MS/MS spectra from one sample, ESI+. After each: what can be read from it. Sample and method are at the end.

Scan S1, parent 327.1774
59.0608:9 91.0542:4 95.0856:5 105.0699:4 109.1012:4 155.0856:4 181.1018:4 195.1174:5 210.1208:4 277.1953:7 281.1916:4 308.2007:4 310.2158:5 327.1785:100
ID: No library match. Formula: undetermined. By mass alone: 155.0856 C12H11+, 109.1012 C8H13+, 105.0699 C8H9+, 95.0856 C7H11+, 91.0542 C7H7+, 59.0608 C2H7N2+. RT 4.2 min.

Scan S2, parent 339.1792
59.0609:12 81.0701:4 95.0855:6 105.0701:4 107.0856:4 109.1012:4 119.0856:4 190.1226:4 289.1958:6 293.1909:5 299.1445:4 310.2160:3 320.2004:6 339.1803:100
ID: Ion formula probably C18H27O6+. A better scan would help confirm this. RT 4.2 min.

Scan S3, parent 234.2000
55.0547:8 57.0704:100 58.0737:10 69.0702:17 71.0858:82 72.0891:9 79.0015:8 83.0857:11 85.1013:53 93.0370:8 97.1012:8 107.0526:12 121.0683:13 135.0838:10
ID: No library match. Tentative formulas, best first: C11H28N3S+ 0.47. By mass alone: 85.1013 C6H13+, 71.0858 C5H11+, 57.0704 C4H9+. RT 4.2 min.

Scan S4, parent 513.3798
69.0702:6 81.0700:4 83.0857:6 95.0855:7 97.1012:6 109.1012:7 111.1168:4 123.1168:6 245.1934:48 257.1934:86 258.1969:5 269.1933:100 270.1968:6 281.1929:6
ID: Possibly a dimer of the ion at 257.1934. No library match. Formula: undetermined. By mass alone: 123.1168 C9H15+, 109.1012 C8H13+, 97.1012 C7H13+, 95.0855 C7H11+, 83.0857 C6H11+, 69.0702 C5H9+. RT 4.2 min.

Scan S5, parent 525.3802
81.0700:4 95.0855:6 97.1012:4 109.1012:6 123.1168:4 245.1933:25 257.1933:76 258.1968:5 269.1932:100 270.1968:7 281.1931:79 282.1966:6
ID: Ion formula probably C30H53O7+. A better scan would help confirm this. Much of the strong signal is not assigned to this ion. RT 4.2 min.

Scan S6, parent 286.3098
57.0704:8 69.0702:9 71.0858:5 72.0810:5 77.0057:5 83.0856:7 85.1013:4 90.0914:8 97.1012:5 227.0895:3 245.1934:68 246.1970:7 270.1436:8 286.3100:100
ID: Ion formula probably C18H40NO+. A better scan would help confirm this. RT 4.1 min.

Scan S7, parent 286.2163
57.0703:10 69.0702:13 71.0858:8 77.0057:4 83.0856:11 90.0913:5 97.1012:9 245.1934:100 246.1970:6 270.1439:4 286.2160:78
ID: The ion is C19H28NO+. RT 4.2 min.

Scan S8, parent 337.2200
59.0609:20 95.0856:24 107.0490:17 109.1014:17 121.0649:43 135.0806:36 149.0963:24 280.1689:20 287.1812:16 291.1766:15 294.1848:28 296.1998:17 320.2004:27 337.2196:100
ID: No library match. Formula: undetermined. By mass alone: 149.0963 C10H13O+, 135.0806 C9H11O+, 121.0649 C8H9O+, 109.1014 C8H13+, 107.0490 C7H7O+, 95.0856 C7H11+, 59.0609 C2H7N2+. RT 4.1 min.

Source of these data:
Source given for the study: environmental samples
Mass spectrometer: Q Exactive
Preparation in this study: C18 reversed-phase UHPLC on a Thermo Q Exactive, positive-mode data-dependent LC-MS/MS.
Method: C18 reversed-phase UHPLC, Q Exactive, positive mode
Title: EMP 500 Metabolomics
